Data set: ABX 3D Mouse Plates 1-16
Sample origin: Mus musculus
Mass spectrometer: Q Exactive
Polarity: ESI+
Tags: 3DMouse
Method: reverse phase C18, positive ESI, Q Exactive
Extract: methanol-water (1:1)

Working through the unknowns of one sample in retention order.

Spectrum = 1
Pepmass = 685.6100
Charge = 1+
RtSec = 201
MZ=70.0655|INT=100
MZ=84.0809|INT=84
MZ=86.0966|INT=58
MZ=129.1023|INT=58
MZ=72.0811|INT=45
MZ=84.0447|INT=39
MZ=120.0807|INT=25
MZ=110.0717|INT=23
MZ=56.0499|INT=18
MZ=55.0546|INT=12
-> Low-mass fragments fit 129.1023 C6H13N2O+, 120.0807 C8H10N+, 110.0717 C5H8N3+, 86.0966 C5H12N+, 84.0809 C5H10N+, 84.0447 C4H6NO+, 72.0811 C4H10N+, 70.0655 C4H8N+, 56.0499 C3H6N+, 55.0546 C4H7+. Tentative formulas, best first: C40H81N2O6+ (score 0.49, explains 88%). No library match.

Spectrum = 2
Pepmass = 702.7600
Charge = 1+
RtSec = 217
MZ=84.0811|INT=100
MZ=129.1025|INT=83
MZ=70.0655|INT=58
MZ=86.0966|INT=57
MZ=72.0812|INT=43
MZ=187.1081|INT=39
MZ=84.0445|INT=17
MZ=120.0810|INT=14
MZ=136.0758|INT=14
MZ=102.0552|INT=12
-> Low-mass fragments fit 136.0758 C8H10NO+, 129.1025 C6H13N2O+, 120.0810 C8H10N+, 102.0552 C4H8NO2+, 86.0966 C5H12N+, 84.0811 C5H10N+, 84.0445 C4H6NO+, 72.0812 C4H10N+, 70.0655 C4H8N+. Formula: undetermined. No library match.

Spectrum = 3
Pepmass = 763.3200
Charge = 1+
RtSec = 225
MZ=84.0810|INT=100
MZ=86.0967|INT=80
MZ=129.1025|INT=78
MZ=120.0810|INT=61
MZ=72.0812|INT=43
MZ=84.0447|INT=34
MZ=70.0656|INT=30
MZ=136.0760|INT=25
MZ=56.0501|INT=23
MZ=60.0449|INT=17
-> Low-mass fragments fit 136.0760 C8H10NO+, 129.1025 C6H13N2O+, 120.0810 C8H10N+, 86.0967 C5H12N+, 84.0810 C5H10N+, 84.0447 C4H6NO+, 72.0812 C4H10N+, 70.0656 C4H8N+, 60.0449 C2H6NO+, 56.0501 C3H6N+. Formula: undetermined. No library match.

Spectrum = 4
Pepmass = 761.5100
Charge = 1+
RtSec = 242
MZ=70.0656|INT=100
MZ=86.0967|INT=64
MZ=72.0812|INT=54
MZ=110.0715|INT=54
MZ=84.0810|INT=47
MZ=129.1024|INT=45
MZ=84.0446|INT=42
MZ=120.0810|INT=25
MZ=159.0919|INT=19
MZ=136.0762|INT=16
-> Low-mass fragments fit 159.0919 C10H11N2+, 136.0762 C8H10NO+, 129.1024 C6H13N2O+, 120.0810 C8H10N+, 110.0715 C5H8N3+, 86.0967 C5H12N+, 84.0810 C5H10N+, 84.0446 C4H6NO+, 72.0812 C4H10N+, 70.0656 C4H8N+. Formula: undetermined. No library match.

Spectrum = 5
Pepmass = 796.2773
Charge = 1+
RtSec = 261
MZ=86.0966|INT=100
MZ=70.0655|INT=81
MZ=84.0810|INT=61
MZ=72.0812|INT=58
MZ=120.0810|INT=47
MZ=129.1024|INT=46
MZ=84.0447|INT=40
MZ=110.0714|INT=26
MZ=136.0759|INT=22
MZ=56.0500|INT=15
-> Low-mass fragments fit 136.0759 C8H10NO+, 129.1024 C6H13N2O+, 120.0810 C8H10N+, 110.0714 C5H8N3+, 86.0966 C5H12N+, 84.0810 C5H10N+, 84.0447 C4H6NO+, 72.0812 C4H10N+, 70.0655 C4H8N+, 56.0500 C3H6N+. Formula: undetermined. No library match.

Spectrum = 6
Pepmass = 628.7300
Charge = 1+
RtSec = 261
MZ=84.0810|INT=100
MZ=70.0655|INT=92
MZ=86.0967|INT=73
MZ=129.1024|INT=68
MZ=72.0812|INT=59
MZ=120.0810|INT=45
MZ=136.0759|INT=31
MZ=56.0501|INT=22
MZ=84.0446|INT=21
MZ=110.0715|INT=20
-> Low-mass fragments fit 136.0759 C8H10NO+, 129.1024 C6H13N2O+, 120.0810 C8H10N+, 110.0715 C5H8N3+, 86.0967 C5H12N+, 84.0810 C5H10N+, 84.0446 C4H6NO+, 72.0812 C4H10N+, 70.0655 C4H8N+, 56.0501 C3H6N+. Formula: undetermined. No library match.

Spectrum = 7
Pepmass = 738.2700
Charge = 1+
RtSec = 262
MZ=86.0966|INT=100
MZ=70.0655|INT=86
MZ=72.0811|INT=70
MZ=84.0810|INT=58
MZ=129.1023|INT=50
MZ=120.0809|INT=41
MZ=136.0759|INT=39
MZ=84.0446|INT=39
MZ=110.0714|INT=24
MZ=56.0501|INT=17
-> Low-mass fragments fit 136.0759 C8H10NO+, 129.1023 C6H13N2O+, 120.0809 C8H10N+, 110.0714 C5H8N3+, 86.0966 C5H12N+, 84.0810 C5H10N+, 84.0446 C4H6NO+, 72.0811 C4H10N+, 70.0655 C4H8N+, 56.0501 C3H6N+. Tentative formulas, best first: C37H44N3O11S+ (score 0.12, explains 100%). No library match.

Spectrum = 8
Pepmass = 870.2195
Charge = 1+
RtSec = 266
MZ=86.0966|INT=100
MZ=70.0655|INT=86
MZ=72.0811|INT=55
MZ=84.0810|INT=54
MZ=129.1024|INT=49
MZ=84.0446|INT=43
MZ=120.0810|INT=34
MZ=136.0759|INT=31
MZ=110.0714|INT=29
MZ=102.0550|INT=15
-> Low-mass fragments fit 136.0759 C8H10NO+, 129.1024 C6H13N2O+, 120.0810 C8H10N+, 110.0714 C5H8N3+, 102.0550 C4H8NO2+, 86.0966 C5H12N+, 84.0810 C5H10N+, 84.0446 C4H6NO+, 72.0811 C4H10N+, 70.0655 C4H8N+. Formula: undetermined. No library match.

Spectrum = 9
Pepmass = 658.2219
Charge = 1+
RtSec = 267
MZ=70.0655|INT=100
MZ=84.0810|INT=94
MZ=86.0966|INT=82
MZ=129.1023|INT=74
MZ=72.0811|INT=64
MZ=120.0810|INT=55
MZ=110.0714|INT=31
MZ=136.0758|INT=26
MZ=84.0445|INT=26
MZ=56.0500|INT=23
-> Low-mass fragments fit 136.0758 C8H10NO+, 129.1023 C6H13N2O+, 120.0810 C8H10N+, 110.0714 C5H8N3+, 86.0966 C5H12N+, 84.0810 C5H10N+, 84.0445 C4H6NO+, 72.0811 C4H10N+, 70.0655 C4H8N+, 56.0500 C3H6N+. Tentative formulas, best first: C29H37N3NaO13+ (score 0.16, explains 91%). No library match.

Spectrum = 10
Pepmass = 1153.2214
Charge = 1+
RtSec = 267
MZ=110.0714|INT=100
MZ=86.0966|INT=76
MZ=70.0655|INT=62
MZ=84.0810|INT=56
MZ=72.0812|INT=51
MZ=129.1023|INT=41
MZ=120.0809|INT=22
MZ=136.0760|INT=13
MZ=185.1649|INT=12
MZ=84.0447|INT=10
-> Low-mass fragments fit 136.0760 C8H10NO+, 129.1023 C6H13N2O+, 120.0809 C8H10N+, 110.0714 C5H8N3+, 86.0966 C5H12N+, 84.0810 C5H10N+, 84.0447 C4H6NO+, 72.0812 C4H10N+, 70.0655 C4H8N+. Formula: undetermined. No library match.

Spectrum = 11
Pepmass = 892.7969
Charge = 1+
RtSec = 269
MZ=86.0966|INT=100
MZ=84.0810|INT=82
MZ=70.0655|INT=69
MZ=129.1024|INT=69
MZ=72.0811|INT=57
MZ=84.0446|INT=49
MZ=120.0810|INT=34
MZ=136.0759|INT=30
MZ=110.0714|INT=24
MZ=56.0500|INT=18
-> Low-mass fragments fit 136.0759 C8H10NO+, 129.1024 C6H13N2O+, 120.0810 C8H10N+, 110.0714 C5H8N3+, 86.0966 C5H12N+, 84.0810 C5H10N+, 84.0446 C4H6NO+, 72.0811 C4H10N+, 70.0655 C4H8N+, 56.0500 C3H6N+. Formula: undetermined. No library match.

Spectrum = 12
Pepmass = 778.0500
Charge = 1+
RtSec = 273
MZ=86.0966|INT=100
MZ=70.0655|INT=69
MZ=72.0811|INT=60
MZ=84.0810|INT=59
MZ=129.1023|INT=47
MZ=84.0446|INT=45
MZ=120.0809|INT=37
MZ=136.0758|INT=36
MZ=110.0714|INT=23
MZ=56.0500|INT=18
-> Low-mass fragments fit 136.0758 C8H10NO+, 129.1023 C6H13N2O+, 120.0809 C8H10N+, 110.0714 C5H8N3+, 86.0966 C5H12N+, 84.0810 C5H10N+, 84.0446 C4H6NO+, 72.0811 C4H10N+, 70.0655 C4H8N+, 56.0500 C3H6N+. Formula: undetermined. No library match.

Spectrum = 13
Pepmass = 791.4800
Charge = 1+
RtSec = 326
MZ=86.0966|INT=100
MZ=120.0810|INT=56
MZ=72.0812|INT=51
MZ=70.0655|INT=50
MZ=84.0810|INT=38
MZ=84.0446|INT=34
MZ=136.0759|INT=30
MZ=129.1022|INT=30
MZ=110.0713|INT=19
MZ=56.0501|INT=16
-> Low-mass fragments fit 136.0759 C8H10NO+, 129.1022 C6H13N2O+, 120.0810 C8H10N+, 110.0713 C5H8N3+, 86.0966 C5H12N+, 84.0810 C5H10N+, 84.0446 C4H6NO+, 72.0812 C4H10N+, 70.0655 C4H8N+, 56.0501 C3H6N+. Formula: undetermined. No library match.

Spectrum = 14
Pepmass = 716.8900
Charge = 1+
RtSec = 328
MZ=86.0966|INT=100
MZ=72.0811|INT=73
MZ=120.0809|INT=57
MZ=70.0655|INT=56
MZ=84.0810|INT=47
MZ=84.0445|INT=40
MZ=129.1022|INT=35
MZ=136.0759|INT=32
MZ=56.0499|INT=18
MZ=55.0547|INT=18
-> Low-mass fragments fit 136.0759 C8H10NO+, 129.1022 C6H13N2O+, 120.0809 C8H10N+, 86.0966 C5H12N+, 84.0810 C5H10N+, 84.0445 C4H6NO+, 72.0811 C4H10N+, 70.0655 C4H8N+, 56.0499 C3H6N+, 55.0547 C4H7+. Formula: undetermined. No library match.

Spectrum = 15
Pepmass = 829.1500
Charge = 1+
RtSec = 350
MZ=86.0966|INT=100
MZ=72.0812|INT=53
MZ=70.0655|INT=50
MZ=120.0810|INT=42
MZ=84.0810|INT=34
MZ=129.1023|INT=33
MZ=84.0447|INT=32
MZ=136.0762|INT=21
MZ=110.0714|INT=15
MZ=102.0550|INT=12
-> Low-mass fragments fit 136.0762 C8H10NO+, 129.1023 C6H13N2O+, 120.0810 C8H10N+, 110.0714 C5H8N3+, 102.0550 C4H8NO2+, 86.0966 C5H12N+, 84.0810 C5H10N+, 84.0447 C4H6NO+, 72.0812 C4H10N+, 70.0655 C4H8N+. Formula: undetermined. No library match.

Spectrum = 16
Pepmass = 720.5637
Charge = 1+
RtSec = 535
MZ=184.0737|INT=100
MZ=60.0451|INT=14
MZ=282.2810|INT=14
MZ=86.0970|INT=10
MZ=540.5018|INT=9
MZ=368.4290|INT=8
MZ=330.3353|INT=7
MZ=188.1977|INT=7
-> Low-mass fragments fit 86.0970 C5H12N+, 60.0451 C2H6NO+. Formula: undetermined. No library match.
